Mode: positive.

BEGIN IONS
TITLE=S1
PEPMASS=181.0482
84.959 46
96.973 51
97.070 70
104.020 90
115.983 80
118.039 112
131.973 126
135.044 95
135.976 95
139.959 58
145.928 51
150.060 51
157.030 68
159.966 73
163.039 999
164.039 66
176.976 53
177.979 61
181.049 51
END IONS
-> C9H9O4+; most likely C9H8O4 as [M+H]+. No structure assigned. Eluted at 112 s.
Annotated peaks: 135.044 C8H7O2+ (loss of CH2O2); 163.039 C9H7O3+ (loss of H2O); 181.049 C9H9O4+ precursor

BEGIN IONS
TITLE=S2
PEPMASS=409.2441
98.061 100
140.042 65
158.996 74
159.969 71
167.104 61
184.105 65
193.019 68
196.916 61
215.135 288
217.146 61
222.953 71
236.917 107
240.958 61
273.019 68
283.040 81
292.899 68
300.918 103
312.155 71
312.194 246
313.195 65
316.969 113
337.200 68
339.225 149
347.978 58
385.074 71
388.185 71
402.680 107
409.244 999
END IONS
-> Composition C20H33N4O5+; not identified further. A better scan would help confirm this. Eluted at 91 s.

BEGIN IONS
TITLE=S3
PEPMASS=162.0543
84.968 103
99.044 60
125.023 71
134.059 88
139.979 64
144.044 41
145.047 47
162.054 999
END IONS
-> Tentative composition C9H8NO2+. A better scan would help confirm this. Eluted at 91 s.

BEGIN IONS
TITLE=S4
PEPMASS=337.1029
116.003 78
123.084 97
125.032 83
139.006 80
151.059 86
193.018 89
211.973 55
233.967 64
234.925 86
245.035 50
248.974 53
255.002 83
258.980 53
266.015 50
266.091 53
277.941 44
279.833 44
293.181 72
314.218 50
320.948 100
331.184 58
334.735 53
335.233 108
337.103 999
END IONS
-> Tentative composition C19H17N2O2S+. A better scan would help confirm this. Eluted at 84 s.

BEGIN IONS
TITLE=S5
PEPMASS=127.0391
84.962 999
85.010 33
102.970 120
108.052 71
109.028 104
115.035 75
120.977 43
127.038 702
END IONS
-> Likely inorganic or metal-containing ion. Eluted at 77 s.

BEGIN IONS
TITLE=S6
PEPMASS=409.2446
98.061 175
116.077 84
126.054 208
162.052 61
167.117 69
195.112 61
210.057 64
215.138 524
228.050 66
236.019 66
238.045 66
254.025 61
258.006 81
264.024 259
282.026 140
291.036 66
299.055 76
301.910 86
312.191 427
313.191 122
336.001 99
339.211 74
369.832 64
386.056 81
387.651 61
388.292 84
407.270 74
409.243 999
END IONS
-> C20H33N4O5+; most likely C20H32N4O5 as [M+H]+. No structure assigned. A better scan would help confirm this. Eluted at 94 s.
Annotated peaks: 98.061 C5H8NO+; 126.054 C6H8NO2+; 162.052 C4H8N3O4+; 167.117 C9H15N2O+; 195.112 C10H15N2O2+; 210.057 C13H8NO2+; 215.138 C10H19N2O3+; 238.045 C9H8N3O5+; 312.191 C15H26N3O4+ (loss of C5H7NO); 313.191 C19H25N2O2+ (loss of CH8N2O3); 409.243 C20H33N4O5+ precursor
Candidates for C20H32N4O5 [M+H]+, with the chance of each: CC(C)C(NC(=O)C1CCCN1C(=O)C1CCCN1C(=O)C1CCCN1)C(=O)O (in silico) 0.19; none of these 0.81

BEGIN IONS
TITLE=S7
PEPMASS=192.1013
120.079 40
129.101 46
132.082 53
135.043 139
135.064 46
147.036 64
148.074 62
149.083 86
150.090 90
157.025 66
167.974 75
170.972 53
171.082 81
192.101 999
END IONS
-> Composition C11H14NO2+; not identified further. Eluted at 124 s.

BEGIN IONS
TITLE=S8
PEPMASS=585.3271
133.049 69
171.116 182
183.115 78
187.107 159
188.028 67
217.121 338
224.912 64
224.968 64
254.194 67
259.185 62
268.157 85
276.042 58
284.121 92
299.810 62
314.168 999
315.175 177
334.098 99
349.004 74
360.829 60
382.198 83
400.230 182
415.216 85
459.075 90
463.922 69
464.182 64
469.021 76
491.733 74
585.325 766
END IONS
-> C26H45N6O9+; most likely C26H44N6O9 as [M+H]+. No structure assigned. A better scan would help confirm this. Eluted at 114 s.
Annotated peaks: 171.116 C13H15+; 183.115 C14H15+; 187.107 C8H15N2O3+; 284.121 C7H18N5O7+; 334.098 C10H16N5O8+; 382.198 C18H28N3O6+; 585.325 C26H45N6O9+ precursor
Candidates for C26H44N6O9 [M+H]+, with the chance of each: CC(N)C(=O)NC(C(=O)NC(C(=O)N1CCCC1C(=O)N1CCCC1C(=O)NC(C(=O)O)C(C)O)C(C)O)C(C)C (in silico) 0.12; none of these 0.88

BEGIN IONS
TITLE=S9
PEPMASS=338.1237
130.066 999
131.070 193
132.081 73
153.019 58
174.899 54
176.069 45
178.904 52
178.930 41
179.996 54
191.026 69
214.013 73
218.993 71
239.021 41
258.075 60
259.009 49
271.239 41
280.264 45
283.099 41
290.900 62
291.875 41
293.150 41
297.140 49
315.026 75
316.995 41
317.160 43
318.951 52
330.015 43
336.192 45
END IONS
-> Tentative composition C16H20NO7+. Eluted at 102 s.
Annotated peaks: 130.066 C9H8N+; 132.081 C9H10N+; 153.019 C7H5O4+; 176.069 C10H10NO2+; 258.075 C14H12NO4+ (loss of C2H8O3)

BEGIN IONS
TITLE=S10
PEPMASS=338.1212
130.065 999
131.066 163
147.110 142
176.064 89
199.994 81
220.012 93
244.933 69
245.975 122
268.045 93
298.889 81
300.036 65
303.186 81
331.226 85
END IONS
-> Tentative composition C16H20NO7+. A better scan would help confirm this. Eluted at 103 s.
Annotated peaks: 130.065 C9H8N+; 268.045 C11H10NO7+ (loss of C5H10)

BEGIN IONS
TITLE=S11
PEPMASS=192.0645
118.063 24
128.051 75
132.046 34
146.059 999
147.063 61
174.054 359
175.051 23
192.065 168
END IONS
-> Likely (2-oxo-2,3-dihydro-1H-indol-3-yl)acetic acid, O=C(O)CC1C(O)=Nc2ccccc21 (C10H9NO3, [M+H]+). Eluted at 129 s.
Annotated peaks: 128.051 C9H6N+ (loss of CH2O2 + H2O); 146.059 C9H8NO+ (loss of CH2O2); 174.054 C10H8NO2+ (loss of H2O); 192.065 C10H10NO3+ precursor
Candidates for C10H9NO3 [M+H]+, with the chance of each: (2-oxo-2,3-dihydro-1H-indol-3-yl)acetic acid, O=C(O)CC1C(O)=Nc2ccccc21 0.78; 4-hydroxy-1,2-dihydroquinoline-2-carboxylic acid, O=C(O)C1C=C(O)c2ccccc2N1 0.03; none of these 0.19

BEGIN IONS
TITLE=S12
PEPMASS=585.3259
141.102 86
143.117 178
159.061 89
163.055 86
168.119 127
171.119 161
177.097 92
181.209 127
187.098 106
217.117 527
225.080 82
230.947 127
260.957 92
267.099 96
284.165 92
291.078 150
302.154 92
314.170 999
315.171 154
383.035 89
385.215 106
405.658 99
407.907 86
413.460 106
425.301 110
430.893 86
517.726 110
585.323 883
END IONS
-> C26H45N6O9+; most likely C26H44N6O9 as [M+H]+. No structure assigned. A better scan would help confirm this. Eluted at 113 s.
Annotated peaks: 141.102 C7H13N2O+; 143.117 C7H15N2O+; 163.055 C13H7+; 177.097 C5H13N4O3+; 217.117 C9H17N2O4+; 284.165 C18H22NO2+; 385.215 C15H33N2O9+; 585.323 C26H45N6O9+ precursor
Candidates for C26H44N6O9 [M+H]+, with the chance of each: CC(N)C(=O)NC(C(=O)NC(C(=O)N1CCCC1C(=O)N1CCCC1C(=O)NC(C(=O)O)C(C)O)C(C)O)C(C)C (in silico) 0.12; none of these 0.88

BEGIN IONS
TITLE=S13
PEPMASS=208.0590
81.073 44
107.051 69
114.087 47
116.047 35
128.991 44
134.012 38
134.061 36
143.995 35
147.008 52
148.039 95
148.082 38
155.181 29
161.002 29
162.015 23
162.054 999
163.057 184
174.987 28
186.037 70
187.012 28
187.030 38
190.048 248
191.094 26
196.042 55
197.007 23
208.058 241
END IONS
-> C10H10NO4+; most likely C10H9NO4 as [M+H]+. No structure assigned. A better scan would help confirm this. Eluted at 90 s.
Annotated peaks: 148.039 C8H6NO2+ (loss of C2H4O2); 162.054 C9H8NO2+ (loss of CH2O2)

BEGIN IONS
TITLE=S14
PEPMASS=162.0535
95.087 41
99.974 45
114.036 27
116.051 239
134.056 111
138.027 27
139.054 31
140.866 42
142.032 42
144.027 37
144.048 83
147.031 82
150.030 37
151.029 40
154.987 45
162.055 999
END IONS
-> Composition C9H8NO2+; not identified further. A better scan would help confirm this. Eluted at 93 s.

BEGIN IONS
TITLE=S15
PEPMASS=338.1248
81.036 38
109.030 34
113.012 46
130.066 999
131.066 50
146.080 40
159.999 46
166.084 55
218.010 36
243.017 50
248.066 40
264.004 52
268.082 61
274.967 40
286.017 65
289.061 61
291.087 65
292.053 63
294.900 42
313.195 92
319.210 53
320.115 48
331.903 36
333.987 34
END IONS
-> Tentative composition C16H20NO7+. A better scan would help confirm this. Eluted at 100 s.
Annotated peaks: 130.066 C9H8N+; 268.082 C12H14NO6+ (loss of C4H6O); 291.087 C15H15O6+ (loss of CH5NO); 320.115 C16H18NO6+ (loss of H2O)

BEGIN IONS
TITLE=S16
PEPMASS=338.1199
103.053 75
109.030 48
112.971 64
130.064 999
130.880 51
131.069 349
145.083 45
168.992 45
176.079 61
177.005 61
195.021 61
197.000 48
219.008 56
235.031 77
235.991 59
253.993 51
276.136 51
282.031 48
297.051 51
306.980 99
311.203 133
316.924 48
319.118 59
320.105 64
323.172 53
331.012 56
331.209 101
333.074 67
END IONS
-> Tentative composition C16H20NO7+. A better scan would help confirm this. Eluted at 102 s.
Annotated peaks: 103.053 C8H7+; 109.030 C6H5O2+; 130.064 C9H8N+; 177.005 C5H5O7+

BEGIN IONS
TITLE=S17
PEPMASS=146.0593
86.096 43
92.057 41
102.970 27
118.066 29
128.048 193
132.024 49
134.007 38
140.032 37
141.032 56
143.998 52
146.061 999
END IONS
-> Tentative composition C9H8NO+. May be an in-source fragment. Eluted at 129 s.

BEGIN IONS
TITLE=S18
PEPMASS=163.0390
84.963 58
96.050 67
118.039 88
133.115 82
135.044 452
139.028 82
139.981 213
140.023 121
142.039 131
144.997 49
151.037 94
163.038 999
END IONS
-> Tentative composition C9H7O3+. Eluted at 114 s.

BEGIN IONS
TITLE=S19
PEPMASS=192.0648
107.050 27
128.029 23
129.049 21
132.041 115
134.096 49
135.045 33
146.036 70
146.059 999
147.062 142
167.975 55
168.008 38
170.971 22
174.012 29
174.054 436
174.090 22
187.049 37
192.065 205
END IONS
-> Tentatively (2-oxo-2,3-dihydro-1H-indol-3-yl)acetic acid, O=C(O)CC1C(O)=Nc2ccccc21 (C10H9NO3, [M+H]+). A better scan would help confirm this. Eluted at 128 s.
Annotated peaks: 146.059 C9H8NO+ (loss of CH2O2); 174.054 C10H8NO2+ (loss of H2O); 192.065 C10H10NO3+ precursor
Candidates for C10H9NO3 [M+H]+, with the chance of each: (2-oxo-2,3-dihydro-1H-indol-3-yl)acetic acid, O=C(O)CC1C(O)=Nc2ccccc21 0.57; 5-hydroxyindole-3-acetic acid, O=C(O)Cc1c[nH]c2ccc(O)cc12 0.04; none of these 0.39

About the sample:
Organism or sample type: Homo sapiens
MS platform: impact
Sample metadata: material: feces; time: day 18; method: C18 reverse phase, ESI positive, Maxis Impact HD; extract: ethanol-water (9:1); clinical group: healthy
Dataset: Malawi Legume Study
